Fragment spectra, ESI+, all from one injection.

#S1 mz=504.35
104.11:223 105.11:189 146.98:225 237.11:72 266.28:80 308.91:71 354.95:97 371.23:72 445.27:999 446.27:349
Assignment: C24H52NNaO6P+; most likely C24H52NO6P as [M+Na]+. No structure assigned. A better scan would help confirm this. Estimated probability 0.72. Eluted at 6.4 min.

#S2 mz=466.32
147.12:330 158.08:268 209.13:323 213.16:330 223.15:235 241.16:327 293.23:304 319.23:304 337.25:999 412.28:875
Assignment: [M+H]+ of C26H43NO6; a weak lead is glycocholic acid, CC(CCC(=O)NCC(=O)O)C1CCC2C3C(O)CC4CC(O)CCC4(C)C3CC(O)C12C or something close to it. Eluted at 4.7 min.

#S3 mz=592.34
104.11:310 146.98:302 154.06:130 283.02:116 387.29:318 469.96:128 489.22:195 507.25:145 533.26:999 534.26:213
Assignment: Likely the lipid LPC 22:5 (C30H52NO7P, [M+Na]+). A better scan would help confirm this. Estimated probability 0.82. Eluted at 6.2 min.

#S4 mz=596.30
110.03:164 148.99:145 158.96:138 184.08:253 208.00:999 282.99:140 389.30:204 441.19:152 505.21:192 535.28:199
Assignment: A weak lead: LPS 22:4, C28H48NO9P, [M+Na]+. A better scan would help confirm this. Estimated probability 0.59. Eluted at 6.5 min.

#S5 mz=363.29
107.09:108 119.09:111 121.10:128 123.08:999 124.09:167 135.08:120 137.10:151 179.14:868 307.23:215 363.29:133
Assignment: Ion formula probably C23H39O3+. A better scan would help confirm this. Estimated probability 0.55. Eluted at 8.1 min.

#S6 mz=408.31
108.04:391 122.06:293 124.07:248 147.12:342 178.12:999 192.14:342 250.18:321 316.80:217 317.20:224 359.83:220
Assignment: Ion formula probably C24H42NO4+. Eluted at 8.2 min.

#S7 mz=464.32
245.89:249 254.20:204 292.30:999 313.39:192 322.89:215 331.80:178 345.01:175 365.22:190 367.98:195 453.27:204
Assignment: Ion formula probably C23H47NO6P+. A better scan would help confirm this. Eluted at 6.6 min.

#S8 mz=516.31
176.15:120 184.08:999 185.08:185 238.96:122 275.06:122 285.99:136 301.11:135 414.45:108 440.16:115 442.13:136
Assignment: Ion formula probably C26H47NO7P+. A better scan would help confirm this. Eluted at 5.5 min.

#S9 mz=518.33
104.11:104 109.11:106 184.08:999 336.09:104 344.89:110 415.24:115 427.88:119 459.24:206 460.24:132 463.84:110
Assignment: A weak lead: LPC 18:3, C26H48NO7P, [M+H]+. Estimated probability 0.56. Eluted at 6.3 min.

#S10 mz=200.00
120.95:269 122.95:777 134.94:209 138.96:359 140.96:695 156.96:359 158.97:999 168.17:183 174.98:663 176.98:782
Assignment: Reads as inorganic or metal-containing ion. Estimated probability 0.80. Eluted at 3.3 min.

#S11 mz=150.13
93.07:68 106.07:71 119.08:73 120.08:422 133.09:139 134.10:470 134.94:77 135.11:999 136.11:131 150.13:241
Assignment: Ion formula probably C10H16N+. Estimated probability 0.90. Eluted at 4.0 min.

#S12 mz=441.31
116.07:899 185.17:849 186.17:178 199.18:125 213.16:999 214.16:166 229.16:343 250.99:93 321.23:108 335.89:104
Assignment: C22H41N4O5+; most likely C22H40N4O5 as [M+H]+. No structure assigned. A better scan would help confirm this. Estimated probability 0.88. Eluted at 3.5 min.

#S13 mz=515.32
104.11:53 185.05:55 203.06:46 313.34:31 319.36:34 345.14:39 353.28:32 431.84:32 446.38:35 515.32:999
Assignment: Ion formula probably C25H48NaO9+. This ion alone may not settle the call. Eluted at 6.6 min.

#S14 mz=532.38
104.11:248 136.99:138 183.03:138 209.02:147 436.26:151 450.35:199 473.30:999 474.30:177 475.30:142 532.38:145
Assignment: Ion formula C26H56NNaO6P+; adduct and structure open. A better scan would help confirm this. Eluted at 7.0 min.

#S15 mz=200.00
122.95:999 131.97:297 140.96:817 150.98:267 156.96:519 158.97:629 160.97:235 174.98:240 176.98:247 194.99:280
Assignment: Reads as inorganic or metal-containing ion. A better scan would help confirm this. Estimated probability 0.70. Eluted at 3.9 min.

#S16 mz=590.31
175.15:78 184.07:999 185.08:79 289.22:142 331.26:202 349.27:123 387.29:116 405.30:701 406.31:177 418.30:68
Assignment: Likely the lipid PS 22:3 (C28H48NO10P, [M+H]+). A better scan would help confirm this. Estimated probability 0.74. Eluted at 5.5 min.

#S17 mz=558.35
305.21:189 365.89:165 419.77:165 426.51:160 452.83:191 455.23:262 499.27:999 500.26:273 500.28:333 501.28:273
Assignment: [M+Na]+ of C30H49NO7; a weak lead is LDGCC 20:5, CCC=CCC=CCC=CCC=CCC=CCCCC(=O)OCC(O)COC(OCC[N+](C)(C)C)C(=O)[O-] or something close to it. This ion alone may not settle the call. Estimated probability 0.56. Eluted at 5.9 min.

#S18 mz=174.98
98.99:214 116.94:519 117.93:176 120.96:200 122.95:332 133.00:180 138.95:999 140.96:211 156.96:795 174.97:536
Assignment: Reads as inorganic or metal-containing ion. A better scan would help confirm this. Estimated probability 0.70. Eluted at 3.7 min.

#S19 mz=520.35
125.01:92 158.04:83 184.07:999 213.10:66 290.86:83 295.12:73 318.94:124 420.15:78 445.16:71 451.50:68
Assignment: A weak lead: LPC 18:2, C26H50NO7P, [M+H]+. A better scan would help confirm this. Estimated probability 0.69. Eluted at 6.0 min.

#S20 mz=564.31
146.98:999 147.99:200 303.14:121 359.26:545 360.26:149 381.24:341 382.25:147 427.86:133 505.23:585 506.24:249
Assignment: A weak lead: LPC 20:5, C28H48NO7P, [M+Na]+. A better scan would help confirm this. Estimated probability 0.64. Eluted at 5.8 min.

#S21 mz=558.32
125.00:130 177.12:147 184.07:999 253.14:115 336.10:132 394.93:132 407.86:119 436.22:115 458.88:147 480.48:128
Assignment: Ion formula probably C28H49NO8P+. A better scan would help confirm this. Estimated probability 0.80. Eluted at 5.2 min.

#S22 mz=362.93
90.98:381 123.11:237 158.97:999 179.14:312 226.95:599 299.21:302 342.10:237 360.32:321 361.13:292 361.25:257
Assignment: Reads as inorganic or metal-containing ion. A better scan would help confirm this. Estimated probability 0.74. Eluted at 9.4 min.

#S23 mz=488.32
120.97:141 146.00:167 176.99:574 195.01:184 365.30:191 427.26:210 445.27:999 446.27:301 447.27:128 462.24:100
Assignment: A weak lead: LPE O-18:1, C23H48NO6P, [M+Na]+. A better scan would help confirm this. Estimated probability 0.54. Eluted at 7.0 min.

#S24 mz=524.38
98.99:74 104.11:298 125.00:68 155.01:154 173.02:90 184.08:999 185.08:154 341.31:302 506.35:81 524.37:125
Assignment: Ion formula C26H55NO7P+; adduct and structure open. A better scan would help confirm this. Estimated probability 0.95. Eluted at 6.9 min.

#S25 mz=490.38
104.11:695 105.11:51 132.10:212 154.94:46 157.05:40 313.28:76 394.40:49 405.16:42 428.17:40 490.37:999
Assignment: Likely LDGCC 16:0, CCCCCCCCCCCCCCCC(=O)OCC(O)COC(OCC[N+](C)(C)C)C(=O)[O-] or a close isomer (C26H51NO7, [M+H]+). Estimated probability 0.74. Eluted at 6.4 min.
Structure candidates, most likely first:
LDGCC 16:0, CCCCCCCCCCCCCCCC(=O)OCC(O)COC(OCC[N+](C)(C)C)C(=O)[O-] as [M+H]+ (0.34)
LDGCC 16:0, CCCCCCCCCCCCCCCC(=O)OCC(O)COC(OCC[N+](C)(C)C)C(=O)O as [M]+ (0.06)
something else (0.60)

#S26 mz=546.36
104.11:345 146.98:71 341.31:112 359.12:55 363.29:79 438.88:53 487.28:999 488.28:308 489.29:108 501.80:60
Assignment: A weak lead: LPC 18:0, C26H54NO7P, [M+Na]+. Estimated probability 0.63. Eluted at 6.8 min.

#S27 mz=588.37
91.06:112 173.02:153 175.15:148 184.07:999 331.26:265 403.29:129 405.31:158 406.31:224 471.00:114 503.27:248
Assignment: A weak lead: PC 22:3, C30H54NO8P, [M+H]+. A better scan would help confirm this. Estimated probability 0.68. Eluted at 5.6 min.

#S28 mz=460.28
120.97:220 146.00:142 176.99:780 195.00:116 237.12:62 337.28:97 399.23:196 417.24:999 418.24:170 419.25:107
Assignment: A weak lead: LPE O-16:1, C21H44NO6P, [M+Na]+. Estimated probability 0.59. Eluted at 6.4 min.

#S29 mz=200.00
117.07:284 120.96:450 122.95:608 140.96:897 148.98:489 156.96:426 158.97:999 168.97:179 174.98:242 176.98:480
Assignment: Reads as inorganic or metal-containing ion. A better scan would help confirm this. Estimated probability 0.74. Eluted at 4.4 min.

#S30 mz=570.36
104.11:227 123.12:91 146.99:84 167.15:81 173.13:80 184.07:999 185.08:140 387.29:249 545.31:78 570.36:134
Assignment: Ion formula C30H53NO7P+; adduct and structure open. A better scan would help confirm this. Estimated probability 0.94. Eluted at 6.3 min.

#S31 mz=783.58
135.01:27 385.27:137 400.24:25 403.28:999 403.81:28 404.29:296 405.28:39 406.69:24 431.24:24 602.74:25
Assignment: Ion formula probably C46H80NaO8+. Estimated probability 0.68. Eluted at 8.1 min.

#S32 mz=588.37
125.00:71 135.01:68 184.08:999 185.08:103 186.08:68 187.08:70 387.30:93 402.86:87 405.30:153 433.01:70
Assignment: Ion formula probably C30H55NO8P+. Estimated probability 0.58. Eluted at 5.1 min.

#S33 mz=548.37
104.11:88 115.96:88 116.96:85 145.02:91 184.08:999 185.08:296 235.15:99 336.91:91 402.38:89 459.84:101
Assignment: A weak lead: LPC 20:2, C28H54NO7P, [M+H]+. A better scan would help confirm this. Estimated probability 0.54. Eluted at 6.5 min.

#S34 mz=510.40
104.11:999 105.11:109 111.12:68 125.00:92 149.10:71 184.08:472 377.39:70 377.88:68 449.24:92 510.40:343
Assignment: C26H57NO6P+; most likely C26H56NO6P as [M+H]+. No structure assigned. Estimated probability 0.76. Eluted at 7.0 min.

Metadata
Sample origin: Acropora yongei
Instrument: maXis
Preparation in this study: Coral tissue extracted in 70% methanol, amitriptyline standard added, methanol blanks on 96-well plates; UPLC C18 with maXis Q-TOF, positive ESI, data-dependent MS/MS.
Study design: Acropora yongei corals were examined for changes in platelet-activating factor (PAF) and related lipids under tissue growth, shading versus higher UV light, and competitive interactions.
Extract: 70% methanol
Material: coral tissue extract
Method: C18 UPLC, positive ESI, maXis Q-TOF
Dataset: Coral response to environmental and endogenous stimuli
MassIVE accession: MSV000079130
